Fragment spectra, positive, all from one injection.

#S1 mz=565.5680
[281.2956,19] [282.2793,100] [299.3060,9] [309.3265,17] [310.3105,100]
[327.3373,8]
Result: Likely N-[2-(hexadecanoylamino)ethyl]octadecanamide, CCCCCCCCCCCCCCCCCC(=O)NCCNC(=O)CCCCCCCCCCCCCCC or a close isomer (C36H72N2O2, [M+H]+). Likely class: Fatty Acyls. Estimated probability 0.73. tR 1082 s.
Possible structures for C36H72N2O2 [M+H]+ (probability): N-[2-(hexadecanoylamino)ethyl]octadecanamide, CCCCCCCCCCCCCCCCCC(=O)NCCNC(=O)CCCCCCCCCCCCCCC (73%) | something else (27%)
Peaks: 327.3373 C20H43N2O+ | 310.3105 C20H40NO+ | 309.3265 C20H41N2+ | 299.3060 C18H39N2O+ | 282.2793 C18H36NO+ | 281.2956 C18H37N2+

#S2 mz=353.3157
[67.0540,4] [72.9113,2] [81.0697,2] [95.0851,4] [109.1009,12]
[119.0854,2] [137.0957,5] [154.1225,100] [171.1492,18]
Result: Ion C21H41N2O2+, likely [M+H]+ of C21H40N2O2; structure open. Estimated probability 0.89. tR 998 s.
Peaks: 171.1492 C9H19N2O+ | 154.1225 C9H16NO+ | 137.0957 C9H13O+ | 109.1009 C8H13+ | 95.0851 C7H11+ | 67.0540 C5H7+

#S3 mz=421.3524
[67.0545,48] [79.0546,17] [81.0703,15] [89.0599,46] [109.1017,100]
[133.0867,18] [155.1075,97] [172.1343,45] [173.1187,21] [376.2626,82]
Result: Ion formula C23H49O6+; adduct and structure open. Another ion of the same compound would help confirm this. tR 963 s.

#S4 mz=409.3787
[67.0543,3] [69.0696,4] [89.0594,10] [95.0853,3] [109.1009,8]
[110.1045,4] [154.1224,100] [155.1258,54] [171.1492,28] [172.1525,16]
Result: Ion C25H49N2O2+, likely [M+H]+ of C25H48N2O2; structure open. Estimated probability 0.88. tR 897 s.
Peaks: 171.1492 C9H19N2O+ | 154.1224 C9H16NO+ | 109.1009 C8H13+ | 69.0696 C5H9+

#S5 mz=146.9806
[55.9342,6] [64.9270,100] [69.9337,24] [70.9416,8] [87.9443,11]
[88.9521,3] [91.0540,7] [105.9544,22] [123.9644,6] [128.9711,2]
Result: Likely inorganic or metal-containing ion. Estimated probability 0.80. tR 1143 s.

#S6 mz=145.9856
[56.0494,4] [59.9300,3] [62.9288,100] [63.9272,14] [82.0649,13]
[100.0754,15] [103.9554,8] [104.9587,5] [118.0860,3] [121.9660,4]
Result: Likely inorganic or metal-containing ion. Estimated probability 0.80. tR 803 s.

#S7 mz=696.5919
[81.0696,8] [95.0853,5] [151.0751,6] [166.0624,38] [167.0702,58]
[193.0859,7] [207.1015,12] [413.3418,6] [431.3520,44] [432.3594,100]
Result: Tentative formulas, best first: C45H78NO4+ (score 0.76, explains 91%). If C45H78NO4+: fragments: 431.3520 C28H47O3+, 413.3418 C28H45O2+, 207.1015 C12H15O3+, 193.0859 C11H13O3+, 167.0702 C9H11O3+, 151.0751 C9H11O2+, 95.0853 C7H11+, 81.0696 C6H9+. tR 1018 s.

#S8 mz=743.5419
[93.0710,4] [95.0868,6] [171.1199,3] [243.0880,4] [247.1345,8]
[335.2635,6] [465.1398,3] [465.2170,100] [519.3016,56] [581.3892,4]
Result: Ion formula probably C41H77NO8P+. What was isolated is the M+1 isotope of that ion. tR 887 s.

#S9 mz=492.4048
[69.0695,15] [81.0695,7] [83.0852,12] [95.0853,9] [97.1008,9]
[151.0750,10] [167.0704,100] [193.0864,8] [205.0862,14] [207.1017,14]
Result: Ion C30H54NO4+, likely [M+NH4]+ of C30H50O4; structure open. Likely class: Prenol lipids. Estimated probability 0.78. tR 933 s.
Peaks: 207.1017 C12H15O3+ | 205.0862 C12H13O3+ | 193.0864 C11H13O3+ | 167.0704 C9H11O3+ | 151.0750 C9H11O2+ | 97.1008 C7H13+ | 95.0853 C7H11+ | 83.0852 C6H11+ | 81.0695 C6H9+ | 69.0695 C5H9+

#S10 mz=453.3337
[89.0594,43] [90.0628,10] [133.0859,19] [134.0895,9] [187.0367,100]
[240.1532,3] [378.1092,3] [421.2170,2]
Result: Ion C28H46NaO3+, likely [M+Na]+ of C28H46O3; structure open. Another ion of the same compound would help confirm this. Estimated probability 0.71. tR 1086 s.
Peaks: 187.0367 C9H8NaO3+

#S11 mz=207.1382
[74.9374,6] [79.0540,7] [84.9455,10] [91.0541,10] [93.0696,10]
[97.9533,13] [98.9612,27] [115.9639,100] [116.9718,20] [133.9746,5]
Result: Ion formula probably C13H19O2+. Much of the strong signal is not assigned to this ion. tR 697 s.

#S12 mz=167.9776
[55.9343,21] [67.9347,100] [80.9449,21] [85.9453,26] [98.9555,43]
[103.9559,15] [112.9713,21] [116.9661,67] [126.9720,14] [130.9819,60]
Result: Likely inorganic or metal-containing ion. Estimated probability 0.80. tR 1134 s.

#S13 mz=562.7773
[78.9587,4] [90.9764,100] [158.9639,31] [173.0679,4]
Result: Likely inorganic or metal-containing ion. Estimated probability 0.65. tR 1105 s.

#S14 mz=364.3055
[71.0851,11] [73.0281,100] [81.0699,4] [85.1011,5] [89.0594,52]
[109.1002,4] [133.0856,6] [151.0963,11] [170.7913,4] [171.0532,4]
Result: Likely 2-[2-(2-dodecoxyethoxy)ethoxy]ethyl formate, CCCCCCCCCCCCOCCOCCOCCOC=O or a close isomer (C19H38O5, [M+NH4]+). Likely class: Carboxylic acids and derivatives. Estimated probability 0.70. tR 897 s.
Possible structures for C19H38O5 [M+NH4]+ (probability): 2-[2-(2-dodecoxyethoxy)ethoxy]ethyl formate, CCCCCCCCCCCCOCCOCCOCCOC=O (70%) | something else (30%)
Peaks: 151.0963 C6H15O4+ | 109.1002 C8H13+ | 85.1011 C6H13+ | 81.0699 C6H9+ | 73.0281 C3H5O2+ | 71.0851 C5H11+

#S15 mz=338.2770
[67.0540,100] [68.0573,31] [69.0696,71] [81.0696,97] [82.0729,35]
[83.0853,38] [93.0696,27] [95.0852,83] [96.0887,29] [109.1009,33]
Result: A weak lead: MG 18:2, C21H38O4, [M+H-H2O]+. What was isolated is the M+1 isotope of that ion. Estimated probability 0.65. tR 893 s.

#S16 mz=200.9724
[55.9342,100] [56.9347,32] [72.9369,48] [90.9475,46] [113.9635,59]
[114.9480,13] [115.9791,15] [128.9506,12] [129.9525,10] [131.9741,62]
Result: Likely inorganic or metal-containing ion. Estimated probability 0.80. tR 1119 s.

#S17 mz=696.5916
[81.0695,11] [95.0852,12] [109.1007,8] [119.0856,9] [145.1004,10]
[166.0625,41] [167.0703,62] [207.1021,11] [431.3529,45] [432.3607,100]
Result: Small ions: 167.0703 C9H11O3+, 145.1004 C11H13+, 119.0856 C9H11+, 109.1007 C8H13+, 95.0852 C7H11+, 81.0695 C6H9+. tR 1046 s.

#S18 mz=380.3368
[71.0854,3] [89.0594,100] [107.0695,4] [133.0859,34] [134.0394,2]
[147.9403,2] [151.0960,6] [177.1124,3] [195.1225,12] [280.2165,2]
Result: [M+NH4]+ of C20H42O5; a weak lead is 3,6,9,12-Tetraoxatetracosan-1-ol, CCCCCCCCCCCCOCCOCCOCCOCCO or something close to it. Likely class: Organooxygen compounds. Estimated probability 0.67. tR 1022 s.
Possible structures for C20H42O5 [M+NH4]+ (probability): 3,6,9,12-Tetraoxatetracosan-1-ol, CCCCCCCCCCCCOCCOCCOCCOCCO (67%) | 2-[2-[2-(2-dodecan-2-yloxyethoxy)ethoxy]ethoxy]ethanol, CCCCCCCCCCC(C)OCCOCCOCCOCCO (9%) | 2-[2-[2-(2-dodecan-3-yloxyethoxy)ethoxy]ethoxy]ethanol, CCCCCCCCCC(CC)OCCOCCOCCOCCO (6%) | something else (18%)
Peaks: 195.1225 C8H19O5+ | 151.0960 C6H15O4+ | 107.0695 C4H11O3+

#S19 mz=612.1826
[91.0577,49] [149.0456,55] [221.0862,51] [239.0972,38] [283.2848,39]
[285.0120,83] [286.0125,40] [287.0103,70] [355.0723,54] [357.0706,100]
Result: Small ions: 149.0456 C6H5N4O+. tR 1044 s.

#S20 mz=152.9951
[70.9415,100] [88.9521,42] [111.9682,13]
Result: Likely inorganic or metal-containing ion. Estimated probability 0.65. tR 1114 s.

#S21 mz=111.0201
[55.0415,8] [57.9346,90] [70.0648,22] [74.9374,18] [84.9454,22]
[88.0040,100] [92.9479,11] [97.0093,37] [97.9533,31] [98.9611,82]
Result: Likely inorganic or metal-containing ion. Estimated probability 0.80. tR 1038 s.

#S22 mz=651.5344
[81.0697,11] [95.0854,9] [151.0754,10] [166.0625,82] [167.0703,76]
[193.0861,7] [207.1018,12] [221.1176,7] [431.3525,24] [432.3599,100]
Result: Tentative formulas, best first: C43H71O4+ (score 0.82, explains 92%). The first would be C43H70O4 as [M+H]+. If C43H71O4+: peaks explained: 431.3525 C28H47O3+, 221.1176 C13H17O3+, 207.1018 C12H15O3+, 193.0861 C11H13O3+, 167.0703 C9H11O3+, 151.0754 C9H11O2+, 95.0854 C7H11+, 81.0697 C6H9+. tR 1089 s.

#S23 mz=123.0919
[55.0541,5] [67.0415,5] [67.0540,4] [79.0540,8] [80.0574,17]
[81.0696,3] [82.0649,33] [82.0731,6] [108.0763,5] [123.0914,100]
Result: Small ions: 82.0649 C5H8N+, 81.0696 C6H9+, 79.0540 C6H7+, 67.0540 C5H7+, 55.0541 C4H7+. tR 1095 s.

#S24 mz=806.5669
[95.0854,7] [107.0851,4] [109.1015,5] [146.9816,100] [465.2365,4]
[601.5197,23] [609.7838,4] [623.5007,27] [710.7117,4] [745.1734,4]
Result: Ion formula probably C46H81NO8P+. Much of the strong signal is not assigned to this ion. tR 940 s.

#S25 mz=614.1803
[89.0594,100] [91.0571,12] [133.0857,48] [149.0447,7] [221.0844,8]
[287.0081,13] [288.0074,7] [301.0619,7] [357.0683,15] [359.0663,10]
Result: Tentative formulas, best first: C29H32N3O10S+ (score 0.13, explains 96%). Small ions: 133.0857 C6H13O3+, 89.0594 C4H9O2+. tR 1045 s.

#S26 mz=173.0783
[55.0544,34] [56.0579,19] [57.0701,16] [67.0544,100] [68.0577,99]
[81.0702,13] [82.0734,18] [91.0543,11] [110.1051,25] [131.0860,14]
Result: Ion C6H14NaO4+, likely [M+Na]+ of C6H14O4; structure open. Much of the strong signal is not assigned to this ion. tR 945 s.

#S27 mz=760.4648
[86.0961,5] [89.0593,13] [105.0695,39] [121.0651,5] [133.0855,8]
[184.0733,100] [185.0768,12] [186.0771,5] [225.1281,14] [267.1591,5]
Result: Small ions: 133.0855 C6H13O3+, 121.0651 C8H9O+, 105.0695 C8H9+, 89.0593 C4H9O2+. tR 752 s.

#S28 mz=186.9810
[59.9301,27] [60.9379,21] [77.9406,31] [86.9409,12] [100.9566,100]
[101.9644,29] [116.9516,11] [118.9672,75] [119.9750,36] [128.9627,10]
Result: Likely inorganic or metal-containing ion. Estimated probability 0.80. tR 883 s.

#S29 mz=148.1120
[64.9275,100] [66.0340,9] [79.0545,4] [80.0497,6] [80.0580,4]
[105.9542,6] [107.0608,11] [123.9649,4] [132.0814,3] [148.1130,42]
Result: Small ions: 80.0497 C5H6N+, 66.0340 C4H4N+. tR 941 s.

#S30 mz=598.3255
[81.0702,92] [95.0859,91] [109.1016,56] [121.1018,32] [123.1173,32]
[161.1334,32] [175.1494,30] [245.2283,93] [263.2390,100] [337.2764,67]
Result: Ion formula C27H52NO11S+; adduct and structure open. Estimated probability 0.93. tR 743 s.
Peaks: 337.2764 C24H35N+• | 245.2283 C15H33S+ | 123.1173 C9H15+ | 121.1018 C9H13+ | 109.1016 C8H13+ | 95.0859 C7H11+ | 81.0702 C6H9+

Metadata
Organism or sample type: Piper
Mass spectrometer: Orbitrap ID-X
Preparation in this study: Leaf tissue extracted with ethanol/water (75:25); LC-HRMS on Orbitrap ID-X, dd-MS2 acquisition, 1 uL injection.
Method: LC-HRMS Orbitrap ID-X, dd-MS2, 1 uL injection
Material: leaf
Extract: ethanol/water 75:25
Title: Piper Plants LC-HRMS Screening
